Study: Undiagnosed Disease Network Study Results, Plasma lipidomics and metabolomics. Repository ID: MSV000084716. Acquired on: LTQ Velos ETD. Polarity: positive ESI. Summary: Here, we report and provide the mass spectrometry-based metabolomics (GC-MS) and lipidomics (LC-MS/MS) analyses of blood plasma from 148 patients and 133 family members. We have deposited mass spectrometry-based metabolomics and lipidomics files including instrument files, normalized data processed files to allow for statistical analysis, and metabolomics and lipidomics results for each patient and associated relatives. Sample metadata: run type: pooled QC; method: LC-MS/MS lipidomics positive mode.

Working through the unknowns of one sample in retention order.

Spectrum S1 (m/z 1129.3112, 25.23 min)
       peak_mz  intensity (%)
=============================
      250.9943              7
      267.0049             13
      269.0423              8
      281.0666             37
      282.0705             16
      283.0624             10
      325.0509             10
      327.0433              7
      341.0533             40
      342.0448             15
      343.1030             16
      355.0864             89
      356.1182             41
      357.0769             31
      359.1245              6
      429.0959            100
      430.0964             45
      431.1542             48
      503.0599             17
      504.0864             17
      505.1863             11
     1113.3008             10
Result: Reads as siloxane background ion. This scan alone may not settle the call. (p = 0.93)

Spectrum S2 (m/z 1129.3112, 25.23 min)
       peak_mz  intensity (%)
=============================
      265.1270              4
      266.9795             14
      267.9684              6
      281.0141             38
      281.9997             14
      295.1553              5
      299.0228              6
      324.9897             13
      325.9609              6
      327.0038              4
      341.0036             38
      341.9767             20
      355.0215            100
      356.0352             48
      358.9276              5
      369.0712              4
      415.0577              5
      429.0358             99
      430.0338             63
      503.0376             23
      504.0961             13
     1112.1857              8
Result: Reads as siloxane background ion. This scan alone may not settle the call. (p = 0.93)

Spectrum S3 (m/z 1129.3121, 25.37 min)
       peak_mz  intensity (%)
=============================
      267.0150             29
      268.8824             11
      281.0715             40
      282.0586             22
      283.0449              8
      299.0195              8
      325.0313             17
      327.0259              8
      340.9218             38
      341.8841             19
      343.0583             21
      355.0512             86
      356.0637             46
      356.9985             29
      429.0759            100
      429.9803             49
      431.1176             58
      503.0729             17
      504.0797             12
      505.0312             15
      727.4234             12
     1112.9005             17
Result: Reads as siloxane background ion. This scan alone may not settle the call. (p = 0.93)

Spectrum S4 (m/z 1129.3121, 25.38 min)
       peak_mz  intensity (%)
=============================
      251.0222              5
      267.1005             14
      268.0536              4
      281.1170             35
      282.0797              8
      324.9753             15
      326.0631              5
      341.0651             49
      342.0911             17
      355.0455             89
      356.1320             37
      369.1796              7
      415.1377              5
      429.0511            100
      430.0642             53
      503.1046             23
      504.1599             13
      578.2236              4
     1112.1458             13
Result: Reads as siloxane background ion. This scan alone may not settle the call. (p = 0.93)

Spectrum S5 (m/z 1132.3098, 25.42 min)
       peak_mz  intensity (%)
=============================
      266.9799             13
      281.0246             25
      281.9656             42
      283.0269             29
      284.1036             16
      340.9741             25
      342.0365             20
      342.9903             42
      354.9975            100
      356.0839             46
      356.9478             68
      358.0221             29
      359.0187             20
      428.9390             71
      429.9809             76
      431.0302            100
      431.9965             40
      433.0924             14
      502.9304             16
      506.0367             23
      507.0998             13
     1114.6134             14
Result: Reads as siloxane background ion. This scan alone may not settle the call. (p = 0.93)

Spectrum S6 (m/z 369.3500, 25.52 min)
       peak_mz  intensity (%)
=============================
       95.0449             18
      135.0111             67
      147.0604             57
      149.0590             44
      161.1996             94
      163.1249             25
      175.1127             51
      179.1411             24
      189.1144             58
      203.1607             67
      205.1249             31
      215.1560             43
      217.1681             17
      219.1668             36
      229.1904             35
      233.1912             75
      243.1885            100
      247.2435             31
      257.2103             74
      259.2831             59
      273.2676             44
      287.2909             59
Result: Composition C27H45+; not identified further. This scan alone may not settle the call. Much of the strong signal is not assigned to this ion.

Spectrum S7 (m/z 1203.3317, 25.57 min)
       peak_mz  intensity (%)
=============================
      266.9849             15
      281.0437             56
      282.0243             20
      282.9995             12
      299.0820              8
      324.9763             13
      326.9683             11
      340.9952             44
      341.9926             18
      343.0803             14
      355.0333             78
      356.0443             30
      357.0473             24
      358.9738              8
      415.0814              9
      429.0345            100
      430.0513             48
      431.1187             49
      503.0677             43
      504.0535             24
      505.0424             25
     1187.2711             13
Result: Reads as siloxane background ion. This scan alone may not settle the call. (p = 0.93)

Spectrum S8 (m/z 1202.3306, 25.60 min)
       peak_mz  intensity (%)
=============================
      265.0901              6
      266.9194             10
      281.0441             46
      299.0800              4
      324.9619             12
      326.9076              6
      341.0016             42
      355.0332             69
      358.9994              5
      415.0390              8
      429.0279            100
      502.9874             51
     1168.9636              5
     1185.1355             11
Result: Reads as siloxane background ion. This scan alone may not settle the call. (p = 0.93)

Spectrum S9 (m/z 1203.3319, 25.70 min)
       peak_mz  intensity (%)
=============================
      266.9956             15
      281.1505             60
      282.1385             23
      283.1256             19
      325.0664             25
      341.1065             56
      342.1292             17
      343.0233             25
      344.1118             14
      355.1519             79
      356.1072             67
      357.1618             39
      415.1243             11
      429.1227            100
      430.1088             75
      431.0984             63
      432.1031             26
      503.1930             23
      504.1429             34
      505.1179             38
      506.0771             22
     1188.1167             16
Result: Reads as siloxane background ion. This scan alone may not settle the call. (p = 0.93)

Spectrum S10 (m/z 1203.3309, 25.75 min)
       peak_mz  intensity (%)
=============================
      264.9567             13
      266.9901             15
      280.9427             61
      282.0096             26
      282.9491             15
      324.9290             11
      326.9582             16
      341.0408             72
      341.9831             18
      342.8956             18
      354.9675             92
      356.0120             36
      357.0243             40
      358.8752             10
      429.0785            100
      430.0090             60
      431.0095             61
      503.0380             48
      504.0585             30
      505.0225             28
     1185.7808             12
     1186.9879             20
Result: Reads as siloxane background ion. This scan alone may not settle the call. (p = 0.93)

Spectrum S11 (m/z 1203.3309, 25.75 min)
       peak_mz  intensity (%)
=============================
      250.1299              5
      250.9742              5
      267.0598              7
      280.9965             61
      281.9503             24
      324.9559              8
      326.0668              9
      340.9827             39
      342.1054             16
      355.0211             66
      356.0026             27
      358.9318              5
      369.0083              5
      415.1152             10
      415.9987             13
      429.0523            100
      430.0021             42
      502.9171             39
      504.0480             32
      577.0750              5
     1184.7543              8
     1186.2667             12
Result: Reads as siloxane background ion. This scan alone may not settle the call. (p = 0.93)

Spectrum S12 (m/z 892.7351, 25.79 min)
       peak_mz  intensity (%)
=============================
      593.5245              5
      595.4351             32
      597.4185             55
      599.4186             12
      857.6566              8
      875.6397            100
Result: Best ion formula, uncertain: C57H98NO6+. This scan alone may not settle the call.

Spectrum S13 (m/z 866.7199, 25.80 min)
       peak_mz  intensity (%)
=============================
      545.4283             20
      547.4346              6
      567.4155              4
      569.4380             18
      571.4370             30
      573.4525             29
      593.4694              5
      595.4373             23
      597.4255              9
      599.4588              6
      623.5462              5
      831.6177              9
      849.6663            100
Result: Best ion formula, uncertain: C55H96NO6+. This scan alone may not settle the call. Much of the strong signal is not assigned to this ion.

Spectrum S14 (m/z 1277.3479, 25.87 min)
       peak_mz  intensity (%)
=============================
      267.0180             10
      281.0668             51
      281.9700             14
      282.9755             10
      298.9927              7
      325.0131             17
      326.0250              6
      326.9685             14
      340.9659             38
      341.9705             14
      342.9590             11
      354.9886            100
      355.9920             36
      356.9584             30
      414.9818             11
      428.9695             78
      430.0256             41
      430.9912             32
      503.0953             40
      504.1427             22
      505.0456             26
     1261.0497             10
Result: Reads as siloxane background ion. This scan alone may not settle the call. (p = 0.93)

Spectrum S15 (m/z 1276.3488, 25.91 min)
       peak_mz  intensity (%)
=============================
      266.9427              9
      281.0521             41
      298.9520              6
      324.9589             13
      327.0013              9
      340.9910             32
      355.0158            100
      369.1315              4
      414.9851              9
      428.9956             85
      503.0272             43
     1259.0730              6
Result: Reads as siloxane background ion. This scan alone may not settle the call. (p = 0.93)
